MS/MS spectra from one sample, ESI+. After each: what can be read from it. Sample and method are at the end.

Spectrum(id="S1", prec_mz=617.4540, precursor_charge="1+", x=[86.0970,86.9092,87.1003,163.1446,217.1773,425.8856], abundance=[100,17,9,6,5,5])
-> Fragments with one fitting formula: 163.1446 C7H19N2O2+, 86.0970 C5H12N+. Often a marker: 86.0970 (leucine or isoleucine immonium); isomers are possible. Elutes at 21.7 min.

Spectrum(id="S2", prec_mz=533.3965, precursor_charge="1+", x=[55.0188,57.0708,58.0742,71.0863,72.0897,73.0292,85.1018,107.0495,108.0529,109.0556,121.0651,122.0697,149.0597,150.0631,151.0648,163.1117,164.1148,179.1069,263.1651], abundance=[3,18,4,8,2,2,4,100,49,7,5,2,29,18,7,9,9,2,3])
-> Fragments with one fitting formula: 121.0651 C8H9O+, 107.0495 C7H7O+, 71.0863 C5H11+. Elutes at 21.8 min.

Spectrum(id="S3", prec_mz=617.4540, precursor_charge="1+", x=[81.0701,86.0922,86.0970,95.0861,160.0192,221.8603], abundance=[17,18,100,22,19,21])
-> Fragments with one fitting formula: 95.0861 C7H11+, 86.0970 C5H12N+, 81.0701 C6H9+. Often a marker: 86.0970 (leucine or isoleucine immonium); isomers are possible. Elutes at 21.9 min.

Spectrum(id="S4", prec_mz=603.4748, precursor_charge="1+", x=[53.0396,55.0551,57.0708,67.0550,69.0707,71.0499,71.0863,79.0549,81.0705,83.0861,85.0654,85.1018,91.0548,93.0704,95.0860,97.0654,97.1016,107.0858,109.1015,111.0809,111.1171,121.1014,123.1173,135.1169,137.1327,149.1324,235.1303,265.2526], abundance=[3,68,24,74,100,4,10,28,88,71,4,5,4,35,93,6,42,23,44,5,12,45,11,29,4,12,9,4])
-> Fragments with one fitting formula: 95.0860 C7H11+, 83.0861 C6H11+, 81.0705 C6H9+. Elutes at 22.0 min.

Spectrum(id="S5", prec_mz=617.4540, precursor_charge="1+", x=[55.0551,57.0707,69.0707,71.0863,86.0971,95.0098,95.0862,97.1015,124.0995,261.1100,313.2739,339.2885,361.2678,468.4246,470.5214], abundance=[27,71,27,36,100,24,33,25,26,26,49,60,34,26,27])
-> Fragments with one fitting formula: 95.0862 C7H11+, 86.0971 C5H12N+, 71.0863 C5H11+. Often a marker: 86.0971 (leucine or isoleucine immonium); isomers are possible. Elutes at 22.0 min.

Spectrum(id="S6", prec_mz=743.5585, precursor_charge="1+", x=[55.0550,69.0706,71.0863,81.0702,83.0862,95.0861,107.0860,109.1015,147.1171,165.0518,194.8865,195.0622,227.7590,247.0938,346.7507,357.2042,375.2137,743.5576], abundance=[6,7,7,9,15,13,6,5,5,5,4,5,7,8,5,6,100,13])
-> Fragments with one fitting formula: 95.0861 C7H11+, 83.0862 C6H11+, 81.0702 C6H9+. Elutes at 22.0 min.

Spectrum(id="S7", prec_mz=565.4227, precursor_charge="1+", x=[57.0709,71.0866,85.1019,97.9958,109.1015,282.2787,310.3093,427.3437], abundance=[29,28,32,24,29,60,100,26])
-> Fragments with one fitting formula: 109.1015 C8H13+, 85.1019 C6H13+. Elutes at 22.0 min.

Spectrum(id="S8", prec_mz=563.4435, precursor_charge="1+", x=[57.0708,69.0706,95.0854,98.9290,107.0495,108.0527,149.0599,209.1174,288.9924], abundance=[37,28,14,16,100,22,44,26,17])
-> Fragments with one fitting formula: 107.0495 C7H7O+, 95.0854 C7H11+, 69.0706 C5H9+. Elutes at 22.1 min.

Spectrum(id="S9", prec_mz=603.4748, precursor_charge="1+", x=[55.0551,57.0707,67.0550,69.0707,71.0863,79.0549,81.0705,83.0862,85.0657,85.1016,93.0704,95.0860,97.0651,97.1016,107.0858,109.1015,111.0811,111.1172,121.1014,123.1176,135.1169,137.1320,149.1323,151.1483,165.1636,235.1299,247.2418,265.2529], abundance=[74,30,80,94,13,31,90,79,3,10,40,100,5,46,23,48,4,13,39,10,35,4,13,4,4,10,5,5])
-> Fragments with one fitting formula: 95.0860 C7H11+, 83.0862 C6H11+, 81.0705 C6H9+. Elutes at 22.1 min.

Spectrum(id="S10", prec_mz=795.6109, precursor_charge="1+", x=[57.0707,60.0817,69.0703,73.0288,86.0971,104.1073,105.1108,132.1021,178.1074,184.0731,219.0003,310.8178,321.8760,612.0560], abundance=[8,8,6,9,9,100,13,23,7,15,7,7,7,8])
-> Fragments with one fitting formula: 132.1021 C6H14NO2+, 104.1073 C5H14NO+, 86.0971 C5H12N+. Often a marker: 104.1073 (choline); isomers are possible. Elutes at 22.2 min.

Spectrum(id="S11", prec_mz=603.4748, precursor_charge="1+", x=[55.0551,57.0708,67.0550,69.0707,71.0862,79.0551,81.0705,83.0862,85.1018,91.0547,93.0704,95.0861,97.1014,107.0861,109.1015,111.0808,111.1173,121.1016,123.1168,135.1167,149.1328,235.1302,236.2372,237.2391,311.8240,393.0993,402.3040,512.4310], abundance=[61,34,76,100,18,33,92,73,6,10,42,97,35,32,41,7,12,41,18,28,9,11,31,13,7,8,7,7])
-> Fragments with one fitting formula: 95.0861 C7H11+, 83.0862 C6H11+, 81.0705 C6H9+. Elutes at 22.2 min.

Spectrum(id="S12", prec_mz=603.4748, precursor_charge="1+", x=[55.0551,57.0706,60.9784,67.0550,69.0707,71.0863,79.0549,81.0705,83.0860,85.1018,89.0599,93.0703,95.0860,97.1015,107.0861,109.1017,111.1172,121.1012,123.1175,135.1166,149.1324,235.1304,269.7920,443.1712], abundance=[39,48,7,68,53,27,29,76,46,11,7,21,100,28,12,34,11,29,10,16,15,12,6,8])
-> Fragments with one fitting formula: 95.0860 C7H11+, 83.0860 C6H11+, 81.0705 C6H9+. Elutes at 22.3 min.

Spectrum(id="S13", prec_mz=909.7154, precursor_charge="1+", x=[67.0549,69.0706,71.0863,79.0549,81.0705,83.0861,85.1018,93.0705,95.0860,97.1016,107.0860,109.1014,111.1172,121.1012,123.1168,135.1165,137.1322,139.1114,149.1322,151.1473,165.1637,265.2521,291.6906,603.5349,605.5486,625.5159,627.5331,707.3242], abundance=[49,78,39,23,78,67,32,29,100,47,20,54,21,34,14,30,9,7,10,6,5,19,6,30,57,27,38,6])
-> Tentative composition C55H98NaO8+. Elutes at 22.3 min.

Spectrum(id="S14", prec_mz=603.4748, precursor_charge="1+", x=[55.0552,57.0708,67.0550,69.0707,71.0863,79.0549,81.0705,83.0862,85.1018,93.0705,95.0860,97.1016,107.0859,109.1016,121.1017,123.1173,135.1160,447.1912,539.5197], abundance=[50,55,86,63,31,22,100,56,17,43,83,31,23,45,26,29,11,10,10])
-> Fragments with one fitting formula: 95.0860 C7H11+, 83.0862 C6H11+, 81.0705 C6H9+. Elutes at 22.4 min.

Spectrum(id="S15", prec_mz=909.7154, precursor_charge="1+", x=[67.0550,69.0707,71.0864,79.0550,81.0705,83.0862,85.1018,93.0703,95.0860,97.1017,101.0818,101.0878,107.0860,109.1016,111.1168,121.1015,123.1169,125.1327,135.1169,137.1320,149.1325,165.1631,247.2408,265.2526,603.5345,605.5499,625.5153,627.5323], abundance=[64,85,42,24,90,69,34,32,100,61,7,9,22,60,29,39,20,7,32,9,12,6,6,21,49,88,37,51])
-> Tentative composition C55H98NaO8+. Elutes at 22.4 min.

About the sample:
Organism or sample type: Homo sapiens
Acquired on: Q Exactive Plus
Study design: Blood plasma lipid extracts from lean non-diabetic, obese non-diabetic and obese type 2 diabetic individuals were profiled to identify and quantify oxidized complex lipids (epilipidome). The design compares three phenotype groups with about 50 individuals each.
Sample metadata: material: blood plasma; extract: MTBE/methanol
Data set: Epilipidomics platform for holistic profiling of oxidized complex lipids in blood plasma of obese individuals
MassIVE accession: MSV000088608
